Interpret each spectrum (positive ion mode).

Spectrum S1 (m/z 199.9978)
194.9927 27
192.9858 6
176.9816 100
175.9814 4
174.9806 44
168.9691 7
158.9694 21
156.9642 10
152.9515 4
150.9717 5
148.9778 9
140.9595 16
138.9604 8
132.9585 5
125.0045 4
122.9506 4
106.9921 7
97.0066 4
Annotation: Reads as inorganic or metal-containing ion. Confidence 0.80. Retention 0.6 min.

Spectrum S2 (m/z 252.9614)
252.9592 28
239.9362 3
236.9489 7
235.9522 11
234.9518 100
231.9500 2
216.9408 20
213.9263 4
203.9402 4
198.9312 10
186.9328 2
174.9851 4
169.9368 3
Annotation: Reads as inorganic or metal-containing ion. Confidence 0.80. Retention 0.1 min.

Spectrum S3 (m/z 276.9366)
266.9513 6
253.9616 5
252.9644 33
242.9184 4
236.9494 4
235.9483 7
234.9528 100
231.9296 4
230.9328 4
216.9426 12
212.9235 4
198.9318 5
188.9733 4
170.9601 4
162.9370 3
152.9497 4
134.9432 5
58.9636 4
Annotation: Reads as inorganic or metal-containing ion. Confidence 0.80. Retention 0.3 min.

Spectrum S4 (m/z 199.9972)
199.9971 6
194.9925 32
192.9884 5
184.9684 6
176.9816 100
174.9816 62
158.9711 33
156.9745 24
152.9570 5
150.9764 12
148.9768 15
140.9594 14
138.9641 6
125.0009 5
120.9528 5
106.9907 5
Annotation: Reads as inorganic or metal-containing ion. Confidence 0.80. Retention 0.0 min.

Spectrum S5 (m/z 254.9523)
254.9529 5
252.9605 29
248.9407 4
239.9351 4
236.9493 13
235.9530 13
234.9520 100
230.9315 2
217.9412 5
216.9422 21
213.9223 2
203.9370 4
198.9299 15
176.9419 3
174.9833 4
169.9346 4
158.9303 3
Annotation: Reads as inorganic or metal-containing ion. Confidence 0.80. Retention 0.2 min.

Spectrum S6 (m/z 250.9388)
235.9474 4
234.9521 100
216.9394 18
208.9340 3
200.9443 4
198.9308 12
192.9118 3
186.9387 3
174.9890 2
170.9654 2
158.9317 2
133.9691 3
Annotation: Reads as inorganic or metal-containing ion. Confidence 0.80. Retention 0.4 min.

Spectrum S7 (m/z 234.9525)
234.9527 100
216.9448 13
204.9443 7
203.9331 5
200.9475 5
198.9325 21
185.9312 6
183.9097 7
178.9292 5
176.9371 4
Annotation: Reads as inorganic or metal-containing ion. Confidence 0.80. Retention 0.0 min.

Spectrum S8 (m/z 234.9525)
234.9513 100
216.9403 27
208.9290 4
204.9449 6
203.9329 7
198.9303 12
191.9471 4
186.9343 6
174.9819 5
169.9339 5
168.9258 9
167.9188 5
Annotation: Reads as inorganic or metal-containing ion. Confidence 0.80. Retention 0.6 min.

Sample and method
Acquired on: maXis
Sample metadata: method: C18 reversed-phase UHPLC, positive mode, maXis Impact; run type: blank
Dataset: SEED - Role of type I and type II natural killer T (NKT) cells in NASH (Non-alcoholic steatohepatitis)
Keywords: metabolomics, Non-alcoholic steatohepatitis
